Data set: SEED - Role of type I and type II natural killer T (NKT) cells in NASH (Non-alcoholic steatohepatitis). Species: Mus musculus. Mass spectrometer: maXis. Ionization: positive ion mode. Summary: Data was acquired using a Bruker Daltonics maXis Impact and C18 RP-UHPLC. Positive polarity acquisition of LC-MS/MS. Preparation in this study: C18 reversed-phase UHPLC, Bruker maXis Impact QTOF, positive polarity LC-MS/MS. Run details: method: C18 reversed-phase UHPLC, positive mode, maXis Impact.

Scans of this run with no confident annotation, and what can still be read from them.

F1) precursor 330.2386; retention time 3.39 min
[72.0828,100],[171.1495,85] <C9H19N2O+>,[86.0979,22],[231.1705,15] <C11H23N2O3+>,[199.1445,13] <C10H19N2O2+>,[132.1020,11] <C6H14NO2+>,[120.0818,11] <C8H10N+>,[173.1278,8] <C8H17N2O2+>,[185.1648,7] <C10H21N2O+>,[172.1519,6],[110.0714,6] <C5H8N3+>,[116.0718,4]
Interpretation: Ion formula C16H32N3O4+; adduct and structure open. Estimated probability 1.00.

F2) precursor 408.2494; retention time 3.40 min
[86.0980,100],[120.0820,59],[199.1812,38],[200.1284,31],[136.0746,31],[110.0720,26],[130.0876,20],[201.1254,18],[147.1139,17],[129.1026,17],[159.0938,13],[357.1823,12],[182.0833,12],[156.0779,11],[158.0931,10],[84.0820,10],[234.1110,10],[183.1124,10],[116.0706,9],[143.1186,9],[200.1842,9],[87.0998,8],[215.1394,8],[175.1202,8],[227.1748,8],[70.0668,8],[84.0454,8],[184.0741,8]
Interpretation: Ion formula probably C21H34N3O5+.

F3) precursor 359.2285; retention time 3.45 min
[86.0982,100],[200.1395,73] <C9H18N3O2+>,[155.1178,63] <C8H15N2O+>,[141.1031,55] <C7H13N2O+>,[183.1129,51] <C9H15N2O2+>,[120.0809,51] <C8H10N+>,[201.1238,29] <C9H17N2O3+>,[188.0700,25] <C11H10NO2+>,[187.1074,24] <C8H15N2O3+>,[130.0863,23] <C6H12NO2+>,[70.0672,21],[212.0909,21],[166.0870,17] <C9H12NO2+>,[110.0728,16],[229.1183,14] <C10H17N2O4+>,[138.0929,13],[143.1193,13],[129.1034,12],[116.0711,11] <C5H10NO2+>,[72.0826,11],[110.0238,11] <C5H4NO2+>,[87.0575,10],[136.0770,10],[175.1182,10] <C6H15N4O2+>,[132.0801,10] <C9H10N+>,[84.0813,10] <C5H10N+>,[159.0923,9] <C10H11N2+>,[156.0763,9] <C6H10N3O2+>
Interpretation: Ion formula C16H31N4O5+; adduct and structure open. Likely class: Polypeptides. Estimated probability 0.98.

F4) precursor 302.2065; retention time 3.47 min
[143.1181,100] <C7H15N2O+>,[86.0978,95],[130.0862,11] <C6H12NO2+>,[121.0647,10] <C8H9O+>,[132.1011,8] <C6H14NO2+>,[144.1206,7],[120.0821,6],[87.1017,6],[300.1627,6]
Interpretation: Likely formula C14H27N3O4 ([M+H]+, ion C14H28N3O4+). A better scan would help confirm this. Estimated probability 0.90.
Possible structures for C14H27N3O4 [M+H]+ (probability): Ala-Leu-Val, CC(C)CC(NC(=O)C(C)N)C(=O)NC(C(=O)O)C(C)C, p=0.10; Ala-Ile-Val, CCC(C)C(NC(=O)C(C)N)C(=O)NC(C(=O)O)C(C)C, p=0.09; other, p=0.81

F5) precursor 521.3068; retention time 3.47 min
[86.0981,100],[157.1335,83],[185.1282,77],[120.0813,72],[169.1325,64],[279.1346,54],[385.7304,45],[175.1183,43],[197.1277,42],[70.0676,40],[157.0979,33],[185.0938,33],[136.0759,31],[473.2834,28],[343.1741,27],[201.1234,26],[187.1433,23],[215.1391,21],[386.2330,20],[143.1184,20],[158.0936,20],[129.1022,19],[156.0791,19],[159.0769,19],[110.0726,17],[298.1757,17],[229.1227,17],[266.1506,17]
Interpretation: Low-mass fragments fit 159.0769 C6H11N2O3+, 157.1335 C8H17N2O+, 143.1184 C7H15N2O+, 136.0759 C8H10NO+, 129.1022 C6H13N2O+, 120.0813 C8H10N+. Commonly read as 136.0759 (tyrosine immonium), 120.0813 (phenylalanine immonium), though other structures fit.

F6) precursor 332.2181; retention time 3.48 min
[173.1280,100] <C8H17N2O2+>,[86.0980,76],[120.0805,33] <C8H10N+>,[123.0439,33] <C7H7O2+>,[132.1022,22] <C6H14NO2+>,[219.1331,21] <C9H19N2O4+>,[110.0721,15] <C5H8N3+>,[84.0824,11],[174.1321,11],[201.1207,10],[130.0866,9] <C6H12NO2+>,[149.0603,9] <C9H9O2+>,[72.0831,9],[107.0501,8] <C7H7O+>,[145.0661,8],[129.1028,7] <C6H13N2O+>,[130.0656,7] <C9H8N+>,[146.0632,7],[182.0925,7] <C8H12N3O2+>,[128.1057,6],[161.0630,5],[87.1000,5],[166.0581,5],[249.0852,5],[70.0670,4],[87.0562,4] <C3H7N2O+>,[116.0732,4],[159.0883,4]
Interpretation: Likely formula C15H29N3O5 ([M+H]+, ion C15H30N3O5+). A better scan would help confirm this. Estimated probability 0.89.
Possible structures for C15H29N3O5 [M+H]+ (probability): Val-Thr-Ile, CCC(C)C(NC(=O)C(NC(=O)C(N)C(C)C)C(C)O)C(=O)O, p=0.08; Thr-Val-Leu, CC(C)CC(NC(=O)C(NC(=O)C(N)C(C)O)C(C)C)C(=O)O, p=0.03; Val-Thr-Leu, CC(C)CC(NC(=O)C(NC(=O)C(N)C(C)C)C(C)O)C(=O)O, p=0.03; other, p=0.86

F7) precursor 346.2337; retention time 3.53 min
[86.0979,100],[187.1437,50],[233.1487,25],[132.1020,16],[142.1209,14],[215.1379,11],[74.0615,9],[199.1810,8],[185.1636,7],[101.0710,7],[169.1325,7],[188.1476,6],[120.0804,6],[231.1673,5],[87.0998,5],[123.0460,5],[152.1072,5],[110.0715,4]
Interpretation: Ion formula C16H32N3O5+; adduct and structure open. A better scan would help confirm this.

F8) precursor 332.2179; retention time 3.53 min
[173.1288,100] <C8H17N2O2+>,[86.0977,64],[128.1066,11] <C7H14NO+>,[120.0808,10] <C8H10N+>,[174.1313,9],[201.1235,8] <C9H17N2O3+>,[110.0713,8] <C5H8N3+>,[123.0443,8] <C7H7O2+>,[87.0572,7],[219.1326,6],[132.1024,5] <C6H14NO2+>,[141.0662,5] <C6H9N2O2+>,[136.0764,5] <C8H10NO+>,[330.1958,4],[298.1762,4] <C14H24N3O4+>,[87.1010,4]
Interpretation: [M+H]+ of C15H29N3O5; a weak lead is Ser-Ile-Leu, CCC(C)C(NC(=O)C(N)CO)C(=O)NC(CC(C)C)C(=O)O or something close to it. Likely class: Carboxylic acids and derivatives. Estimated probability 0.51.
Possible structures for C15H29N3O5 [M+H]+ (probability): Ser-Ile-Ile, CCC(C)C(NC(=O)C(NC(=O)C(N)CO)C(C)CC)C(=O)O, p=0.16; Ser-Ile-Leu, CCC(C)C(NC(=O)C(N)CO)C(=O)NC(CC(C)C)C(=O)O, p=0.10; Ser-Leu-Leu, CC(C)CC(NC(=O)C(CC(C)C)NC(=O)C(N)CO)C(=O)O, p=0.04; Ser-Leu-Ile, CCC(C)C(NC(=O)C(CC(C)C)NC(=O)C(N)CO)C(=O)O, p=0.04; other, p=0.66

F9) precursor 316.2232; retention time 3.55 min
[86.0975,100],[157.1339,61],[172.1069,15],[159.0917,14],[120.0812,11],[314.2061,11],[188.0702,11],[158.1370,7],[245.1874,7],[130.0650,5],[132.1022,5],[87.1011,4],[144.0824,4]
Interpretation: Ion formula probably C15H30N3O4+.

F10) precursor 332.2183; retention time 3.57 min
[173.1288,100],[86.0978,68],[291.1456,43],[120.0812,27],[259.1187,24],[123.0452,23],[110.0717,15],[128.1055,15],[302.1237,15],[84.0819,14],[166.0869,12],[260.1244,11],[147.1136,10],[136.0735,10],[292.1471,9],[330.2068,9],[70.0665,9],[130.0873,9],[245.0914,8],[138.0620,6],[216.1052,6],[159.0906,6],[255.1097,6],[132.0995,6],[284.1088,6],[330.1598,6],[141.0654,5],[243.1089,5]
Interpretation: Ion formula probably C15H30N3O5+.

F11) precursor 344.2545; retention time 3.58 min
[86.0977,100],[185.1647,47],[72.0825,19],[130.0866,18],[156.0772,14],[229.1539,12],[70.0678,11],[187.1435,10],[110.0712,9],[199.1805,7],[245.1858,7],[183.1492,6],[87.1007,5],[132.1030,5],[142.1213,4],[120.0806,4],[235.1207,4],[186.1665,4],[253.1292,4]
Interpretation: Likely formula C17H33N3O4 ([M+H]+, ion C17H34N3O4+).

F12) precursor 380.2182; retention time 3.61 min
[187.1434,100] <C9H19N2O2+>,[86.0983,44],[120.0806,34] <C8H10N+>,[142.1225,27] <C8H16NO+>,[166.0866,27] <C9H12NO2+>,[101.0713,19] <C4H9N2O+>,[267.1346,17] <C13H19N2O4+>,[110.0719,12] <C5H8N3+>,[188.1466,11],[74.0614,10],[143.1189,9] <C7H15N2O+>,[221.1281,8] <C12H17N2O2+>,[130.0866,7] <C6H12NO2+>,[129.1028,6] <C6H13N2O+>,[136.0744,5],[121.0831,5],[84.0808,5] <C5H10N+>,[116.0717,5],[249.1239,5] <C13H17N2O3+>,[268.1350,4],[215.1386,4] <C10H19N2O3+>
Interpretation: [M+H]+ of C19H29N3O5; a weak lead is Thr-Ile-Phe, CCC(C)C(NC(=O)C(N)C(C)O)C(=O)NC(Cc1ccccc1)C(=O)O or something close to it. Likely class: Polypeptides. Estimated probability 0.51.
Possible structures for C19H29N3O5 [M+H]+ (probability): Ile-Thr-Phe, CCC(C)C(N)C(=O)NC(C(=O)NC(Cc1ccccc1)C(=O)O)C(C)O, p=0.05; Thr-Leu-Phe, CC(C)CC(NC(=O)C(N)C(C)O)C(=O)NC(Cc1ccccc1)C(=O)O, p=0.04; Leu-Thr-Phe, CC(C)CC(N)C(=O)NC(C(=O)NC(Cc1ccccc1)C(=O)O)C(C)O, p=0.04; Thr-Ile-Phe, CCC(C)C(NC(=O)C(N)C(C)O)C(=O)NC(Cc1ccccc1)C(=O)O, p=0.04; other, p=0.83

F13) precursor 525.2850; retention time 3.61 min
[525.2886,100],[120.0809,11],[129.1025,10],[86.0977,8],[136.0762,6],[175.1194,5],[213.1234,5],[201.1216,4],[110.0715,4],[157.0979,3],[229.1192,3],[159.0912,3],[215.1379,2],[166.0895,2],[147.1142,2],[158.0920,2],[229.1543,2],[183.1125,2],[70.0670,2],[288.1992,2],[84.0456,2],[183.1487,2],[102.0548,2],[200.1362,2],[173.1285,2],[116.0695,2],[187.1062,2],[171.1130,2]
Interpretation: Low-mass fragments fit 173.1285 C8H17N2O2+, 171.1130 C8H15N2O2+, 159.0912 C10H11N2+, 158.0920 C6H12N3O2+, 136.0762 C8H10NO+, 129.1025 C6H13N2O+, 120.0809 C8H10N+, 110.0715 C5H8N3+, 102.0548 C4H8NO2+. Commonly read as 159.0912 (tryptophan immonium), 136.0762 (tyrosine immonium), 120.0809 (phenylalanine immonium), though other structures fit.

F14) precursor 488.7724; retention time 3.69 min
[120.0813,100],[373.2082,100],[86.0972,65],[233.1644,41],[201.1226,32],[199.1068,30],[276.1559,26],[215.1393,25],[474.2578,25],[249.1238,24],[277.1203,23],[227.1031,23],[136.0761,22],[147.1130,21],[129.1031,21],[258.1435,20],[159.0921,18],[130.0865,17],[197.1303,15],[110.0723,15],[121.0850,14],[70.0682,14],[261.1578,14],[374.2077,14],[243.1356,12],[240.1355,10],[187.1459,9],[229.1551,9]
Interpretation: Low-mass fragments fit 159.0921 C10H11N2+, 147.1130 C6H15N2O2+, 136.0761 C8H10NO+, 130.0865 C6H12NO2+, 120.0813 C8H10N+. Commonly read as 159.0921 (tryptophan immonium), 136.0761 (tyrosine immonium), 120.0813 (phenylalanine immonium), though other structures fit.

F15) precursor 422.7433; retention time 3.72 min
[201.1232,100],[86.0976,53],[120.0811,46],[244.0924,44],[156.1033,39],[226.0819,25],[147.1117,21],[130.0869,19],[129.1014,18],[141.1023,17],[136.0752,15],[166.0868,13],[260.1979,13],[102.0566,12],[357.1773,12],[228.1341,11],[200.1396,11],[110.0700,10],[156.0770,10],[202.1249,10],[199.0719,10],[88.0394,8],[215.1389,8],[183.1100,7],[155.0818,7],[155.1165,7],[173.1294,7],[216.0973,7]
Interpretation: Low-mass fragments fit 166.0868 C9H12NO2+, 156.0770 C6H10N3O2+, 155.0818 C7H11N2O2+, 141.1023 C7H13N2O+, 130.0869 C6H12NO2+, 120.0811 C8H10N+, 88.0394 C3H6NO2+. Commonly read as 120.0811 (phenylalanine immonium), though other structures fit.

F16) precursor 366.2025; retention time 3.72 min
[173.1280,100] <C8H17N2O2+>,[120.0808,54] <C8H10N+>,[86.0973,41] <C5H12N+>,[207.1135,12] <C11H15N2O2+>,[128.1075,10] <C7H14NO+>,[136.0748,8] <C8H10NO+>,[110.0727,7],[166.0880,7],[174.1323,7],[201.1237,6] <C9H17N2O3+>,[159.0923,5] <C10H11N2+>,[87.0550,5] <C3H7N2O+>,[137.0761,4],[129.1044,4]
Interpretation: [M+H]+ of C18H27N3O5; a weak lead is Ser-Leu-Phe, CC(C)CC(NC(=O)C(N)CO)C(=O)NC(Cc1ccccc1)C(=O)O or something close to it. Likely class: Polypeptides. Estimated probability 0.52.
Possible structures for C18H27N3O5 [M+H]+ (probability): Ser-Leu-Phe, CC(C)CC(NC(=O)C(N)CO)C(=O)NC(Cc1ccccc1)C(=O)O, p=0.26; Ser-Ile-Phe, CCC(C)C(NC(=O)C(N)CO)C(=O)NC(Cc1ccccc1)C(=O)O, p=0.07; other, p=0.67

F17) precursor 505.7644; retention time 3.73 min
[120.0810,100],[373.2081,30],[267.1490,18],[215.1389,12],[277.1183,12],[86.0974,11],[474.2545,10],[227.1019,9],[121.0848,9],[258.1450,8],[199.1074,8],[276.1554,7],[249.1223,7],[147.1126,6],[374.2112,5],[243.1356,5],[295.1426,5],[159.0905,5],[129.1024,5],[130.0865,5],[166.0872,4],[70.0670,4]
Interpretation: Low-mass fragments fit 147.1126 C6H15N2O2+, 120.0810 C8H10N+. Commonly read as 120.0810 (phenylalanine immonium), though other structures fit.

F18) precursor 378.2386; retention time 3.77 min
[86.0978,100],[185.1643,56] <C10H21N2O+>,[120.0815,55] <C8H10N+>,[166.0863,22] <C9H12NO2+>,[72.0829,18],[187.1447,14] <C9H19N2O2+>,[172.1146,12],[176.1073,9] <C11H14NO+>,[213.1592,9] <C11H21N2O2+>,[265.1550,8] <C14H21N2O3+>,[217.1345,8] <C13H17N2O+>,[87.1018,6],[104.0545,6],[186.1691,5],[279.1703,5] <C15H23N2O3+>,[136.0780,5],[110.0716,5] <C5H8N3+>,[130.0871,4] <C6H12NO2+>
Interpretation: Ion formula C20H32N3O4+; adduct and structure open. Likely class: Polypeptides. Estimated probability 1.00.

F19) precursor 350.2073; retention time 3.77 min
[120.0814,100] <C8H10N+>,[157.1340,63] <C8H17N2O+>,[86.0977,59],[188.0702,13] <C11H10NO2+>,[166.0857,10] <C9H12NO2+>,[84.0819,6],[121.0866,6],[159.0914,6] <C10H11N2+>,[185.1291,6] <C9H17N2O2+>,[156.0774,5] <C6H10N3O2+>,[107.0508,5],[87.1005,5],[136.0760,4] <C8H10NO+>,[191.1215,4],[130.0660,4] <C9H8N+>
Interpretation: [M+H]+ of C18H27N3O4; a weak lead is Ala-Leu-Phe, CC(C)CC(NC(=O)C(C)N)C(=O)NC(Cc1ccccc1)C(=O)O or something close to it. Likely class: Polypeptides. Estimated probability 0.53.
Possible structures for C18H27N3O4 [M+H]+ (probability): Ala-Leu-Phe, CC(C)CC(NC(=O)C(C)N)C(=O)NC(Cc1ccccc1)C(=O)O, p=0.40; Ala-Ile-Phe, CCC(C)C(NC(=O)C(C)N)C(=O)NC(Cc1ccccc1)C(=O)O, p=0.04; Ala-Phe-Leu, CC(C)CC(NC(=O)C(Cc1ccccc1)NC(=O)C(C)N)C(=O)O, p=0.03; other, p=0.53
